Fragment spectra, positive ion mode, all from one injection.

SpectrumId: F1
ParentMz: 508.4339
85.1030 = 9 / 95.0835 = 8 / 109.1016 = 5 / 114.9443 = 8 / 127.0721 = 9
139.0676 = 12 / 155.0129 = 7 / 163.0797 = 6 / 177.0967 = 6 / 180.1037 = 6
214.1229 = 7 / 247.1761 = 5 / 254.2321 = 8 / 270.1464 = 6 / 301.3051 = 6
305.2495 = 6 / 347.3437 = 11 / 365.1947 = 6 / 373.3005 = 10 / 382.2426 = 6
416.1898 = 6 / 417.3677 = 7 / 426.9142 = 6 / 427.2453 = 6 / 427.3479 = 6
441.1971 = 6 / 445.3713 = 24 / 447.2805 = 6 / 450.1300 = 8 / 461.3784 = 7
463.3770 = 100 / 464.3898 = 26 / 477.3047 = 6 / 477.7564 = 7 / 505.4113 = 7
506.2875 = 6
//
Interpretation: Losses from the precursor: C2H7N to 463.3770. Small ions: 109.1016 C8H13+. Tentative formulas, best first: C31H58NO4+, score 0.10. Elutes at 699 s.

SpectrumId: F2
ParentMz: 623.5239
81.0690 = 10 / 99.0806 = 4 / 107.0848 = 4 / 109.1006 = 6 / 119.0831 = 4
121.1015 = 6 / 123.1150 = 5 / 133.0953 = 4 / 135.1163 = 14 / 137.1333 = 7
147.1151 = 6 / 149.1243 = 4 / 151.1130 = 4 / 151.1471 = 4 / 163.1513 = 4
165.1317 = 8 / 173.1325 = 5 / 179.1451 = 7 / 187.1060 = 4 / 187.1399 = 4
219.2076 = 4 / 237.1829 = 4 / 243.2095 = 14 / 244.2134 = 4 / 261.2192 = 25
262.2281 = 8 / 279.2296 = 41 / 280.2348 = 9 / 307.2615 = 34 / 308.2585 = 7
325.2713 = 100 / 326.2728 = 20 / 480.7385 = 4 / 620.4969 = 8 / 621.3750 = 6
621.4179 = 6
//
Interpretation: Tentative composition C38H71O6+. This scan alone may not settle the call. Elutes at 706 s.
Annotated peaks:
325.2713: C20H37O3+
307.2615: C20H35O2+
261.2192: C18H29O+
243.2095: C18H27+
173.1325: C13H17+
151.1471: C11H19+
135.1163: C10H15+
121.1015: C9H13+
109.1006: C8H13+
81.0690: C6H9+
Structure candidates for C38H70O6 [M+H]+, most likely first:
CCCCCCC(O)CC=CCCCCCCCC(=O)OCCOC(=O)CCCCCCCC=CCC(O)CCCCCC (27%)
something else (73%)

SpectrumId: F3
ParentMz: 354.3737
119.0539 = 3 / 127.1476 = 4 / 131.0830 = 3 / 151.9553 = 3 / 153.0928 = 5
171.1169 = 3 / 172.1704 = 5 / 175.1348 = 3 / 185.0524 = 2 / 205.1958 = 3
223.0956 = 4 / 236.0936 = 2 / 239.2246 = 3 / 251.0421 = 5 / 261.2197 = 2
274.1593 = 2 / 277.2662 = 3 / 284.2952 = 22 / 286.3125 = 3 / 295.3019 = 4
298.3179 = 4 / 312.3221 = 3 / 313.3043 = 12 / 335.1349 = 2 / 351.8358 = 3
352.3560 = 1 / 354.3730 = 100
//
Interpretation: Tentative composition C23H48NO+. This scan alone may not settle the call. Elutes at 712 s.

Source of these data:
Sample origin: Mus musculus
Acquired on: Bruker impact HD (Q-TOF)
Time: embryonic day 17.5
Material: feces
Title: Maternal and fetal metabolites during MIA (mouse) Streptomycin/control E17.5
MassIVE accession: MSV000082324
